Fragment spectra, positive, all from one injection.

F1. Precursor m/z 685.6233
59.050:9[C3H7O+] 105.070:93[C8H9+] 117.070:9[C9H9+] 131.086:22[C10H11+] 145.102:7 248.000:5 259.040:4 355.298:7[C25H39O+] 384.326:45[C26H42NO+] 386.341:100[C26H44NO+] 387.347:11 401.354:28[C26H45N2O+] 403.369:25[C26H47N2O+] 444.060:5 450.388:5 473.811:4 676.143:6
Ion C44H81N2O3+, likely [M+H]+ of C44H80N2O3; structure open. Estimated probability 0.83. Eluted at 237 s.
Chance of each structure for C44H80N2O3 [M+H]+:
- 0.30 CCCCCCCCCCCCCCCCCC(=O)NCc1cccc(CNC(=O)CCCCCCCCCCC(O)CCCCCC)c1
- 0.70 not listed

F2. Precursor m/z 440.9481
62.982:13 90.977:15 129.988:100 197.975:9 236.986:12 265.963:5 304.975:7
Reads as inorganic or metal-containing ion. Estimated probability 0.80. Eluted at 235 s.

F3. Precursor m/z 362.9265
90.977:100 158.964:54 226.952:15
Likely salt cluster ion: C5H5O10Na6+. Estimated probability 0.94. Eluted at 248 s.

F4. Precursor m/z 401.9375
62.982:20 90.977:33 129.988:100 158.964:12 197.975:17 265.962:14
Reads as inorganic or metal-containing ion. Estimated probability 0.80. Eluted at 231 s.

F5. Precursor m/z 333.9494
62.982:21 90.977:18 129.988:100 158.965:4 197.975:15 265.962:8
Reads as inorganic or metal-containing ion. Estimated probability 0.80. Eluted at 246 s.

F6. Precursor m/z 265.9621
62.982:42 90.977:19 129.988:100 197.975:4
Reads as inorganic or metal-containing ion. Estimated probability 0.80. Eluted at 251 s.

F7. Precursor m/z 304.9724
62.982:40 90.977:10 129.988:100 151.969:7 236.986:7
Reads as inorganic or metal-containing ion. Estimated probability 0.80. Eluted at 260 s.

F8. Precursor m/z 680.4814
55.916:4 57.071:12[C4H9+ (piece *C(C)(C)C)] 59.050:5[C3H7O+] 93.933:5 94.866:6 134.913:5 247.189:6 327.075:6 356.161:6 383.142:31[C22H24O4P+] 439.203:57[C26H32O4P+] 495.267:100[C30H40O4P+] 496.270:13 551.327:43[C34H48O4P+] 552.331:7 607.394:35 663.452:22[C42H64O4P+ (NH3 lost)]
Likely Tris(2,4-di-tert-butylphenyl)phosphate, CC(C)(C)c1ccc(OP(=O)(Oc2ccc(C(C)(C)C)cc2C(C)(C)C)Oc2ccc(C(C)(C)C)cc2C(C)(C)C)c(C(C)(C)C)c1 (C42H63O4P, [M+NH4]+). Estimated probability 0.84. Eluted at 232 s.
Chance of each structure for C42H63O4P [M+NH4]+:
- 0.84 Tris(2,4-di-tert-butylphenyl)phosphate, CC(C)(C)c1ccc(OP(=O)(Oc2ccc(C(C)(C)C)cc2C(C)(C)C)Oc2ccc(C(C)(C)C)cc2C(C)(C)C)c(C(C)(C)C)c1
- 0.16 not listed

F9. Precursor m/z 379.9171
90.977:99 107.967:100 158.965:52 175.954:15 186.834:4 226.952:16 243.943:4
Reads as inorganic or metal-containing ion. Estimated probability 0.80. Eluted at 242 s.

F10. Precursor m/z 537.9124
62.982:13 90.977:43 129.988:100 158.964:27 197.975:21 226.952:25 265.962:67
Reads as inorganic or metal-containing ion. Estimated probability 0.80. Eluted at 234 s.

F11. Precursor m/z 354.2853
59.050:16[C3H7O+] 82.945:16 87.044:8[C4H7O2+] 90.977:17 103.076:100[C5H11O2+] 158.965:4
Ion C17H40NO6+, likely [M+NH4]+ of C17H36O6; structure open. Estimated probability 0.74. Eluted at 247 s.
Chance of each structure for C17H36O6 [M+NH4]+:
- 0.48 CCCCOCCOCCOCOCCOCCOCCCC
- 0.52 not listed

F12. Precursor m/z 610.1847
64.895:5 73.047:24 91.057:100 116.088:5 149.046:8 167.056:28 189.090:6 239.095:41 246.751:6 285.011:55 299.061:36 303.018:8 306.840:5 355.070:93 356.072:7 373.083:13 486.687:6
Reads as siloxane background ion. Estimated probability 0.95. Eluted at 224 s.

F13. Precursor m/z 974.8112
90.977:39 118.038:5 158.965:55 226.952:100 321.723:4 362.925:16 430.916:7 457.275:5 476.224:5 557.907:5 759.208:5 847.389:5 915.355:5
Likely salt cluster ion: C14H10O24F6Na13+. Estimated probability 0.88. Eluted at 224 s.

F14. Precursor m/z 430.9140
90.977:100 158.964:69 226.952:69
Likely salt cluster ion: C6H6O12Na7+. Estimated probability 0.84. Eluted at 234 s.

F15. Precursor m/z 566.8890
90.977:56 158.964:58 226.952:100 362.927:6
Reads as inorganic or metal-containing ion. Estimated probability 0.80. Eluted at 223 s.

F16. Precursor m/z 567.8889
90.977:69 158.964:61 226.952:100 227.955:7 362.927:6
Reads as inorganic or metal-containing ion. Estimated probability 0.80. Eluted at 240 s.

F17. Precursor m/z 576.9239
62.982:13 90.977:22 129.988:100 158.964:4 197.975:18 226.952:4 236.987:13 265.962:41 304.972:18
Reads as inorganic or metal-containing ion. Estimated probability 0.80. Eluted at 225 s.

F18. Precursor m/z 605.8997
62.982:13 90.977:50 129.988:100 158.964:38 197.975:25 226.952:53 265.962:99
Reads as inorganic or metal-containing ion. Estimated probability 0.80. Eluted at 252 s.

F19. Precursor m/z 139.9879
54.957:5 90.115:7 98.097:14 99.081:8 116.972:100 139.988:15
No confident formula. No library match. Eluted at 259 s.

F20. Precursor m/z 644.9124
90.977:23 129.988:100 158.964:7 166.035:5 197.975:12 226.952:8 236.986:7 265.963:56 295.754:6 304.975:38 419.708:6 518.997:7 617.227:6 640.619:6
Reads as inorganic or metal-containing ion. Estimated probability 0.80. Eluted at 248 s.

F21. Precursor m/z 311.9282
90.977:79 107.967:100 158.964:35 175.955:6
Reads as inorganic or metal-containing ion. Estimated probability 0.80. Eluted at 240 s.

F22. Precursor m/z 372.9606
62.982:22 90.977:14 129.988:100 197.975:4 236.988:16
Reads as inorganic or metal-containing ion. Estimated probability 0.80. Eluted at 247 s.

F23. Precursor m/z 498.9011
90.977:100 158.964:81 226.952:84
Likely salt cluster ion: C7H3O10F6Na6+. Estimated probability 0.96. Eluted at 257 s.

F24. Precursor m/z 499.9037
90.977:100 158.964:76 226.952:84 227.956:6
Reads as inorganic or metal-containing ion. Estimated probability 0.80. Eluted at 263 s.

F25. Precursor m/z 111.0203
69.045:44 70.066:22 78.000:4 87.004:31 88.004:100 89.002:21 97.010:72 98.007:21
No confident formula. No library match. Eluted at 237 s.

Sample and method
MS platform: Q Exactive
Study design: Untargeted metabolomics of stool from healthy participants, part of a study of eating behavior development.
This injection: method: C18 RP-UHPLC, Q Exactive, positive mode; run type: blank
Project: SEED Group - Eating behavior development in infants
